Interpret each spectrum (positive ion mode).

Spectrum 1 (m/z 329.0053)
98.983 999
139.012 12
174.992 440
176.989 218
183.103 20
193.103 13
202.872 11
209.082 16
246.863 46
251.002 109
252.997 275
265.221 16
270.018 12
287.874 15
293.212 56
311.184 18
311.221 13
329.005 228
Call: Ion formula probably C9H19Cl3O4P+. The selected precursor is its M+2 isotope peak. RT 7.6 min.

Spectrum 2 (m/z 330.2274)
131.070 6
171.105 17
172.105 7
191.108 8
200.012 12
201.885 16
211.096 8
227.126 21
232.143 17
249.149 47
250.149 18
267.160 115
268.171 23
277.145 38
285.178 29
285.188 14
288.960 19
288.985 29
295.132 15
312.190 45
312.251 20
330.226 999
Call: [M+NH4]+ of C17H28O5; a weak lead is Arteether, CCOC1OC2OC3(C)CCC4C(C)CCC(C1C)C24OO3 or something close to it. RT 5.5 min.

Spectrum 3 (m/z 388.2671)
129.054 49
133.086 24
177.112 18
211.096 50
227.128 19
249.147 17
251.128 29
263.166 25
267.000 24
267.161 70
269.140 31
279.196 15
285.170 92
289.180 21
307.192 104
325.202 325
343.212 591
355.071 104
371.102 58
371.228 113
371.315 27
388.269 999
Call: Ranked ion formulas (unconfirmed): C20H38NO6+ (score 0.12, explains 59%). RT 5.5 min.

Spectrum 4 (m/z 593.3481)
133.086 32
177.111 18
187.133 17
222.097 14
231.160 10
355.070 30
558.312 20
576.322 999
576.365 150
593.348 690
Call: Ranked ion formulas (unconfirmed): C37H45N4O3+ (score 0.29, explains 71%); C24H53N2O14+ (score 0.10, explains 76%). Neutral losses: NH3 to 576.322. RT 6.1 min.

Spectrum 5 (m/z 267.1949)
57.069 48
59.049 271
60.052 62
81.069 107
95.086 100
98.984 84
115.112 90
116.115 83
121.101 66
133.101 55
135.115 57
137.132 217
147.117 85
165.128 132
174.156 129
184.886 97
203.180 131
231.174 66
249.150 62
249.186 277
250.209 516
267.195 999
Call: Likely formula C16H26O3 ([M+H]+, ion C16H27O3+). RT 7.2 min.
Peak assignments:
- 267.195: C16H27O3+ precursor
- 249.186: C16H25O2+
- 231.174: C16H23O+
- 165.128: C11H17O+
- 147.117: C11H15+
- 137.132: C10H17+
- 135.115: C10H15+
- 133.101: C10H13+
- 121.101: C9H13+
- 115.112: C7H15O+
- 95.086: C7H11+
- 81.069: C6H9+
- 59.049: C3H7O+
- 57.069: C4H9+

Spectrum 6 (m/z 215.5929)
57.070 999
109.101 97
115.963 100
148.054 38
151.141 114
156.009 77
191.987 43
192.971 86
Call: No confident match or formula. RT 7.6 min.

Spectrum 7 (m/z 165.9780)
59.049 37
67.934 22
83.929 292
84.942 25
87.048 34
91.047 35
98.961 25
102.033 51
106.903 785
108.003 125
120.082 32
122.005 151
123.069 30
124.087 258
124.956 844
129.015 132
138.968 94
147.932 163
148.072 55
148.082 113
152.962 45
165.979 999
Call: Likely inorganic or metal-containing ion. RT 6.2 min.

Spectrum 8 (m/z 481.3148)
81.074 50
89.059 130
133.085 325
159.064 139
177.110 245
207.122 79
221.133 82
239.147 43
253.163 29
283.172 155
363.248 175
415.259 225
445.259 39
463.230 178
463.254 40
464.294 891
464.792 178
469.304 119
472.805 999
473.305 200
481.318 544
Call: Ion formula probably C25H46NaO7+. This spectrum alone may not be enough to confirm it. RT 5.4 min.

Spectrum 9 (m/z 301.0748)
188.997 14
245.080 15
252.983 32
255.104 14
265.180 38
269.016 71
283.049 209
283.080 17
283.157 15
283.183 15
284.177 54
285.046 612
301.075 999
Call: Composition C18H15NaOP+; not identified further. Another ion of the same compound would help confirm this. RT 6.9 min.

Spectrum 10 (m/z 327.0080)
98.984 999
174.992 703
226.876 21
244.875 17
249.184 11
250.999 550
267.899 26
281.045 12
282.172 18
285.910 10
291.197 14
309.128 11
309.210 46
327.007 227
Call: Ion formula probably C9H19Cl3O4P+. RT 7.6 min.

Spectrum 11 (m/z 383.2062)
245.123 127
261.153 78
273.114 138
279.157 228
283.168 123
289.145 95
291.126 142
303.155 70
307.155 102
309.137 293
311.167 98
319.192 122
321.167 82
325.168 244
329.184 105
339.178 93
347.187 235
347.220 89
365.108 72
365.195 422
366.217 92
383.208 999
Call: Neutral losses: H2O to 365.195. RT 5.8 min.

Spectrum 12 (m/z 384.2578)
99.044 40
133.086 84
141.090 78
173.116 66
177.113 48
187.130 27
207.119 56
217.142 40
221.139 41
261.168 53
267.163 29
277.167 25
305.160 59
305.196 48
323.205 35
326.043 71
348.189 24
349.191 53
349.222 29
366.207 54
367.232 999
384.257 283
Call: Ranked ion formulas (unconfirmed): C17H38NO8+ (score 0.55, explains 59%). Top candidate: [M+NH4]+ of C17H34O8. Assuming C17H38NO8+: assigned ions: 367.232 C17H35O8+, 305.196 C15H29O6+, 221.139 C10H21O5+, 173.116 C9H17O3+, 141.090 C8H13O2+, 133.086 C6H13O3+, 99.044 C5H7O2+. RT 5.5 min.

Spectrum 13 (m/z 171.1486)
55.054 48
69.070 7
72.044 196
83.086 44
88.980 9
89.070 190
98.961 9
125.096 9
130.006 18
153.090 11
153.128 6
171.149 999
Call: Likely formula C9H18N2O ([M+H]+, ion C9H19N2O+). RT 5.6 min.
Chance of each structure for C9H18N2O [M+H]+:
- 3-Cyclohexyl-1,1-dimethylurea, CN(C)C(=O)NC1CCCCC1: 0.28
- not listed: 0.72
Peak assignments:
- 171.149: C9H19N2O+ precursor
- 125.096: C8H13O+
- 89.070: C3H9N2O+
- 83.086: C6H11+
- 72.044: C3H6NO+
- 55.054: C4H7+

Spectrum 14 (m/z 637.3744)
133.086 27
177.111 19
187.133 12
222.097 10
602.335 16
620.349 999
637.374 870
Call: Ranked ion formulas (unconfirmed): C39H49N4O4+ (score 0.37, explains 94%). Neutral losses: NH3 to 620.349. RT 6.1 min.

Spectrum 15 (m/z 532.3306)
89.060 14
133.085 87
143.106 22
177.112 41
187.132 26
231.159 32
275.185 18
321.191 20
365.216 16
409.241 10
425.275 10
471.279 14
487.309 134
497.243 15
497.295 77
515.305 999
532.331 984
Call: Neutral losses: NH3 to 515.305, CH3NO to 487.309. RT 5.5 min.

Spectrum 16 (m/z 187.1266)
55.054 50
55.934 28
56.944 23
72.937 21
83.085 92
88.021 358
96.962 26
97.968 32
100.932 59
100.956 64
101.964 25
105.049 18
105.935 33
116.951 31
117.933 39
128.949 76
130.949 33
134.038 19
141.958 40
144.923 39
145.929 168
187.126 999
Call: Tentatively 3-cyclohexyl-1,1-dimethylthiourea, CN(C)C(=S)NC1CCCCC1 (C9H18N2S, [M+H]+). This spectrum alone may not be enough to confirm it. RT 6.7 min.
Chance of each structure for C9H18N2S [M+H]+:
- 3-cyclohexyl-1,1-dimethylthiourea, CN(C)C(=S)NC1CCCCC1: 0.51
- not listed: 0.49
Peak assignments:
- 187.126: C9H19N2S+ precursor
- 105.049: C3H9N2S+
- 88.021: C3H6NS+
- 83.085: C6H11+
- 55.054: C4H7+

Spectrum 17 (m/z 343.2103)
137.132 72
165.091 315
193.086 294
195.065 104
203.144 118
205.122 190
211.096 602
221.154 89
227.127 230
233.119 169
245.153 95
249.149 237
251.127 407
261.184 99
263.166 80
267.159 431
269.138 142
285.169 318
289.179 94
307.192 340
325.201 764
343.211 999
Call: Ion formula probably C18H31O6+. RT 5.5 min.
Peak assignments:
- 343.211: C18H31O6+ precursor
- 325.201: C18H29O5+
- 289.179: C18H25O3+
- 285.169: C15H25O5+
- 269.138: C14H21O5+
- 267.159: C15H23O4+
- 261.184: C17H25O2+
- 249.149: C15H21O3+
- 245.153: C16H21O2+
- 227.127: C12H19O4+
- 221.154: C14H21O2+
- 211.096: C11H15O4+
- 165.091: C10H13O2+
- 137.132: C10H17+

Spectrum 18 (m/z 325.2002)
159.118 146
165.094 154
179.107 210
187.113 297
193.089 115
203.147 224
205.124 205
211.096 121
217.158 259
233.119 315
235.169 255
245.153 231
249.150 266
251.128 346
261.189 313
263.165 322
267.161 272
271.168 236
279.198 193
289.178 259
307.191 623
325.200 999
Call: Likely formula C18H28O5 ([M+H]+, ion C18H29O5+). RT 5.5 min.

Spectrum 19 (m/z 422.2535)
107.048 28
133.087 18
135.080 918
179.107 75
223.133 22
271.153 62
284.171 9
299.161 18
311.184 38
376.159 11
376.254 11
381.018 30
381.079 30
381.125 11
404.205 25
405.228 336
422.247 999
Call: Ranked ion formulas (unconfirmed): C23H36NO6+ (score 0.88, explains 72%). Top candidate: [M+NH4]+ of C23H32O6. Assuming C23H36NO6+: assigned ions: 405.228 C23H33O6+, 311.184 C17H27O5+, 271.153 C14H23O5+, 179.107 C11H15O2+, 135.080 C9H11O+. Neutral losses: NH3 to 405.228. RT 6.8 min.

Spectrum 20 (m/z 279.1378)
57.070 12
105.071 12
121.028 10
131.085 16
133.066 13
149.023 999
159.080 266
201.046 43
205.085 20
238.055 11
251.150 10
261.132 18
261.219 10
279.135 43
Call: Ion formula probably C19H19O2+. This spectrum alone may not be enough to confirm it. Some main peaks are unassigned, so the spectrum may be mixed. RT 7.6 min.

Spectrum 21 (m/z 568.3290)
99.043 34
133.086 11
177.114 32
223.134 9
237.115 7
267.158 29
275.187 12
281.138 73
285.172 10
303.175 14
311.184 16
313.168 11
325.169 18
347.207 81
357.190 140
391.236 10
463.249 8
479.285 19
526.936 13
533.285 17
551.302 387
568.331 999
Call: Ranked ion formulas (unconfirmed): C33H46NO7+ (score 0.25, explains 93%); C30H50NO7S+ (score 0.16, explains 93%). Neutral losses: NH3 to 551.302. RT 6.9 min.

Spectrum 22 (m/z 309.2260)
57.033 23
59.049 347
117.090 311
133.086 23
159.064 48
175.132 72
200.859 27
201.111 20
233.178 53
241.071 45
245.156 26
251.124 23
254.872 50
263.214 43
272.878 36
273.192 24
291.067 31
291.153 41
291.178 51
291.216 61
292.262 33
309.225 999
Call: [M+H]+ of C15H32O6; a weak lead is PPG (5), CC(O)COC(C)COC(C)COC(C)COC(C)CO or something close to it. Class: Organooxygen compounds. RT 5.4 min.
Chance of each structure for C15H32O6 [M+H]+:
- PPG (5), CC(O)COC(C)COC(C)COC(C)COC(C)CO: 0.43
- CC(O)COC(C)COCC(C)OCC(C)OCC(C)O: 0.09
- CC(O)COCC(C)OC(C)COCC(C)OC(C)CO: 0.03
- not listed: 0.45
Peak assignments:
- 309.225: C15H33O6+ precursor
- 291.216: C15H31O5+
- 175.132: C9H19O3+
- 159.064: C7H11O4+
- 133.086: C6H13O3+
- 117.090: C6H13O2+
- 59.049: C3H7O+
- 57.033: C3H5O+

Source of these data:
Species: Escherichia coli
Instrument: TripleTOF 6600
Sample metadata: time: 5 h (logarithmic phase); strain: W3110
Project: Multi-omics of E coli W3110 microbeMASST submission
